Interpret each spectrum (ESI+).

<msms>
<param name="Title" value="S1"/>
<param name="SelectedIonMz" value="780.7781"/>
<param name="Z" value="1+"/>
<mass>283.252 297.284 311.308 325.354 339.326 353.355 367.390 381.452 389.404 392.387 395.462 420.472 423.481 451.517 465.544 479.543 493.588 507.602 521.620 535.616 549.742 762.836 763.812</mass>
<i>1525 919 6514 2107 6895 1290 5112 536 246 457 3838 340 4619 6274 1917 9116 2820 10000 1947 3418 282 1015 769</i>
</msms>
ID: Tentative composition C50H102NO4+. This scan alone may not settle the call. Observed at 73.2 min.

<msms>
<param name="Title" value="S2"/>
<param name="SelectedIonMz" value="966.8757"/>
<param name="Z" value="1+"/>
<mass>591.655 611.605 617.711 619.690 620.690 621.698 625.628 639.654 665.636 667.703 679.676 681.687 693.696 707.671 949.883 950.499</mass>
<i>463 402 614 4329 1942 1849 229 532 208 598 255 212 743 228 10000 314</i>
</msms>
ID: Tentative composition C63H114NO5+. The selected precursor is its M+2 isotope peak. Observed at 72.8 min.

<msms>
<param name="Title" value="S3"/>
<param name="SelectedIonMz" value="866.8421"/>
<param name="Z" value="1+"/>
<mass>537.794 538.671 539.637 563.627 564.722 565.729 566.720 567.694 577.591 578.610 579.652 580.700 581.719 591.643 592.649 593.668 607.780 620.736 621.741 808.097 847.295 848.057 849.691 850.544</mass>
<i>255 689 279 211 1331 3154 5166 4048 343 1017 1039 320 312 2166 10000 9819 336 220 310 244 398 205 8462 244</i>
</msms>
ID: Tentative composition C55H110NO5+. The selected precursor is its M+2 isotope peak. Observed at 72.9 min.

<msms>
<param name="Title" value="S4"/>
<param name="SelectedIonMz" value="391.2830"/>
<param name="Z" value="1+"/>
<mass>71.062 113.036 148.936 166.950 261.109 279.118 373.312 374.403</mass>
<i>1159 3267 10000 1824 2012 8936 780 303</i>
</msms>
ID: Tentative composition C24H39O4+. This scan alone may not settle the call. Some main peaks are unassigned, so the spectrum may be mixed. Observed at 72.8 min.

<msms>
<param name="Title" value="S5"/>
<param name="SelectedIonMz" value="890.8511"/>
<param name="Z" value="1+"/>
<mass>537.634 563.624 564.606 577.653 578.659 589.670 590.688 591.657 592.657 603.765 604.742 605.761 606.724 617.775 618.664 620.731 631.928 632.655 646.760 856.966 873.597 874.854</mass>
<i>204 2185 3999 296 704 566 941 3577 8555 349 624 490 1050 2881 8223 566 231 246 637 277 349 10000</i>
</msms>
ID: Tentative composition C57H112NO5+. Observed at 72.9 min.

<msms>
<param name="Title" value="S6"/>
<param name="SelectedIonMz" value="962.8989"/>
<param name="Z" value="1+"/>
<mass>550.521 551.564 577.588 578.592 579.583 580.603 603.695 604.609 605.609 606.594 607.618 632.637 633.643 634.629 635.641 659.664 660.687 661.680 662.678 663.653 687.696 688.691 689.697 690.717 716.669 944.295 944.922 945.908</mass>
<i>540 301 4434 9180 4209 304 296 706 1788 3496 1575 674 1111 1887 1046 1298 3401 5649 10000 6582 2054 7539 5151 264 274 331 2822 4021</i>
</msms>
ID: Composition C61H118NO6+; not identified further. The selected precursor is its M+2 isotope peak. Observed at 73.0 min.

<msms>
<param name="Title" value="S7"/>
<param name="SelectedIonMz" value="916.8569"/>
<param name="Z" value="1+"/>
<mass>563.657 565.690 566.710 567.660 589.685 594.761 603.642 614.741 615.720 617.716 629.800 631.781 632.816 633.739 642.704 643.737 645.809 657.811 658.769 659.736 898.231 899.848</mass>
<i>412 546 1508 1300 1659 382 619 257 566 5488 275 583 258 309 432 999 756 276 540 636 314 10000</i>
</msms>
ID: Tentative composition C59H112NO5+. The selected precursor is its M+2 isotope peak. Observed at 72.8 min.

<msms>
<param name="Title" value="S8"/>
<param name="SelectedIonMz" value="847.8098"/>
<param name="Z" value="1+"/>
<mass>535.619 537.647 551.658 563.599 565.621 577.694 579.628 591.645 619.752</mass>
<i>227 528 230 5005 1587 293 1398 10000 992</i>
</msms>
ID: Tentative composition C55H107O5+. This scan alone may not settle the call. Observed at 73.0 min.
Annotated peaks: 591.645 C41H83O+

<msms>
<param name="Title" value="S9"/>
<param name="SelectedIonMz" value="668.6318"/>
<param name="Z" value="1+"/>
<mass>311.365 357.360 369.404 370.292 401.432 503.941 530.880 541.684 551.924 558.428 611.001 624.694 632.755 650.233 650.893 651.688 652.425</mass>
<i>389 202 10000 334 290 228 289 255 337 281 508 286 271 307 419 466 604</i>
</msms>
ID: Tentative composition C45H82NO2+. This scan alone may not settle the call. Some main peaks are unassigned, so the spectrum may be mixed. Observed at 73.2 min.

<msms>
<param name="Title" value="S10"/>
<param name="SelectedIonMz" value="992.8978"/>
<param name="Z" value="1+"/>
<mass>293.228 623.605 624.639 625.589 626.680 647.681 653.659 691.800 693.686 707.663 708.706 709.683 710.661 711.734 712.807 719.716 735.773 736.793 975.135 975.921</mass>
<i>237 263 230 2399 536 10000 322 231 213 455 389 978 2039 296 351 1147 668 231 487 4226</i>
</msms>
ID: Tentative composition C65H118NO5+. Observed at 73.2 min.

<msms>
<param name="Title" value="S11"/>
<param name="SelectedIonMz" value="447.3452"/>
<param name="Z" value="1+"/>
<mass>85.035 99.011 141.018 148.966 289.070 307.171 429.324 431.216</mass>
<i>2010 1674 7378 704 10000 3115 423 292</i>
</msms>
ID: Tentative composition C28H47O4+. Some main peaks are unassigned, so the spectrum may be mixed. Observed at 73.2 min.

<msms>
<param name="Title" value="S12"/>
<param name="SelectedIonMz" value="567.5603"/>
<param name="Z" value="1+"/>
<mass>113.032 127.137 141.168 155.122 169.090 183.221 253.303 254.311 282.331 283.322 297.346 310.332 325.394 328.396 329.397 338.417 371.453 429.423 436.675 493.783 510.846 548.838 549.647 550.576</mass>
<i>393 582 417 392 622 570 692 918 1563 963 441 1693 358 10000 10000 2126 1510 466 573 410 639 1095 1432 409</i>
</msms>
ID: Tentative composition C39H71N2+. This scan alone may not settle the call. Observed at 73.1 min.

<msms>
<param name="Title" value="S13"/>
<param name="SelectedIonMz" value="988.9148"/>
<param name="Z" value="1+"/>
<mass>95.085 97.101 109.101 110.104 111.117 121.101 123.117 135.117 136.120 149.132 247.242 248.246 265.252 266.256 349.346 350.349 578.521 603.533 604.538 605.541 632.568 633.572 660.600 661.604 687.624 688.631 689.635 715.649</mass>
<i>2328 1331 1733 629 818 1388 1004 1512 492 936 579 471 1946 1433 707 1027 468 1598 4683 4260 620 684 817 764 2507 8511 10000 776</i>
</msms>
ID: Tentative composition C63H120NO6+. The selected precursor is its M+2 isotope peak. Observed at 73.1 min.

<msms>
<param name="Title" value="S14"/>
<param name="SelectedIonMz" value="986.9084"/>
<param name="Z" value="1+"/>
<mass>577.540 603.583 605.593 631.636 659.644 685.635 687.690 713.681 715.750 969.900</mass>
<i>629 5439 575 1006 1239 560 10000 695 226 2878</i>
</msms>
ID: Composition C63H120NO6+; not identified further. Likely class: Glycerolipids. This scan alone may not settle the call. Observed at 73.0 min.
Annotated peaks: 713.681 C48H89O3+; 631.636 C43H83O2+

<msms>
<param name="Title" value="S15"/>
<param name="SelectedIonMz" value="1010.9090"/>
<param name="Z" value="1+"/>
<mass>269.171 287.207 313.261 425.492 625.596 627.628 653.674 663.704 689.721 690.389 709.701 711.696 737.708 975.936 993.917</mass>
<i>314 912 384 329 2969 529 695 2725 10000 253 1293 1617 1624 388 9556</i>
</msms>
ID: Tentative composition C65H120NO6+. This scan alone may not settle the call. Observed at 73.1 min.

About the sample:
Source: Homo sapiens
Instrument: LTQ Orbitrap Velos
Study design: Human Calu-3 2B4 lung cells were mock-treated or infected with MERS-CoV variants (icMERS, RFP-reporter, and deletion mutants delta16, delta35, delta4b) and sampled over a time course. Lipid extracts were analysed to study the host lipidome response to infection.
Treatment: MERS-CoV delta16 mutant infection
Method: lipidomics, positive mode
Material: Calu-3 2B4 cells
Time: 12 hours
Data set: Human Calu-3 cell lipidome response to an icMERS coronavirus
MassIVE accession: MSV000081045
